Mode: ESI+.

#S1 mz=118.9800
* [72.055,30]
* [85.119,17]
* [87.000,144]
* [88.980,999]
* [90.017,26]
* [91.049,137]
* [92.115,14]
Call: Likely inorganic or metal-containing ion. A better scan would help confirm this. (p = 0.78). It comes off at 11.7 min.

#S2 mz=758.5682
* [478.353,379] [C28H48NO5+]
* [479.369,113]
* [496.364,999]
* [497.363,292] [C25H54O7P+]
* [498.373,44] [C28H53NO4P+]
* [502.355,711] [C23H53NO8P+]
* [503.335,222]
* [504.309,52] [C25H47NO7P+]
* [519.301,26]
* [520.321,196]
* [521.318,83]
* [522.279,25]
* [575.522,228]
* [576.517,115]
Call: Ion formula probably C42H81NO8P+. A better scan would help confirm this. (p = 0.72). It comes off at 11.7 min.

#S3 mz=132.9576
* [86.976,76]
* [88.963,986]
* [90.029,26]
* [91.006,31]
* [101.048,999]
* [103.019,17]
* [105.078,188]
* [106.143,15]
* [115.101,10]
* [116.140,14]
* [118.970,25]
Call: Likely inorganic or metal-containing ion. A better scan would help confirm this. (p = 0.70). It comes off at 11.8 min.

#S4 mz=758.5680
* [478.387,401] [C29H52NO4+]
* [479.396,122]
* [496.396,999]
* [497.405,301]
* [498.398,58]
* [502.389,751]
* [503.379,244]
* [504.373,38]
* [519.302,29]
* [520.384,196]
* [521.347,81]
* [575.580,255] [C39H75O2+ (loss of C3H6NO6P)]
* [576.560,124]
* [577.539,27]
Call: Ion formula probably C42H81NO8P+. A better scan would help confirm this. (p = 0.75). It comes off at 11.8 min.

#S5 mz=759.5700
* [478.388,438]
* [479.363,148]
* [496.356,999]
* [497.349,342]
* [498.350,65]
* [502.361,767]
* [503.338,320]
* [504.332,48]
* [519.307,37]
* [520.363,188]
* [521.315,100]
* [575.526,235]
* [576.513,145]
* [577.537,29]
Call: Ion formula probably C42H81NO8P+. The selected precursor is its M+1 isotope peak. (p = 0.71). It comes off at 11.7 min.

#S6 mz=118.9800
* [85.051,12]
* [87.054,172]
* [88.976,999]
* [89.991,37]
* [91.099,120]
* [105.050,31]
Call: Likely inorganic or metal-containing ion. A better scan would help confirm this. (p = 0.78). It comes off at 11.8 min.

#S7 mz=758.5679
* [422.392,27]
* [478.363,419] [C25H53NO5P+]
* [479.387,105] [C26H56O5P+]
* [496.345,999]
* [497.365,341]
* [498.373,49] [C28H53NO4P+]
* [502.343,780]
* [503.345,244]
* [504.356,40]
* [519.143,34]
* [520.296,180]
* [521.302,77]
* [575.535,254]
* [576.524,100]
Call: Ion formula probably C42H81NO8P+. The call may need more than this one scan. (p = 0.59). It comes off at 11.7 min.

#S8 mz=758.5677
* [478.381,400]
* [479.373,125] [C29H51O5+]
* [496.344,999] [C24H51NO7P+]
* [497.336,301] [C28H50O5P+]
* [498.434,55]
* [502.350,754] [C23H53NO8P+]
* [503.325,264]
* [504.310,59] [C25H47NO7P+]
* [519.256,26]
* [520.298,163]
* [521.304,87]
* [522.383,24]
* [575.509,250] [C37H67O4+ (loss of C5H14NO4P)]
* [576.498,96] [C36H66NO4+ (loss of C6H15O4P)]
Call: Ion formula probably C42H81NO8P+. A better scan would help confirm this. (p = 0.76). It comes off at 11.8 min.

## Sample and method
Source: Homo sapiens
MS platform: LTQ Orbitrap Velos (Thermo Scientific)
Sample: material: maternal plasma
Dataset: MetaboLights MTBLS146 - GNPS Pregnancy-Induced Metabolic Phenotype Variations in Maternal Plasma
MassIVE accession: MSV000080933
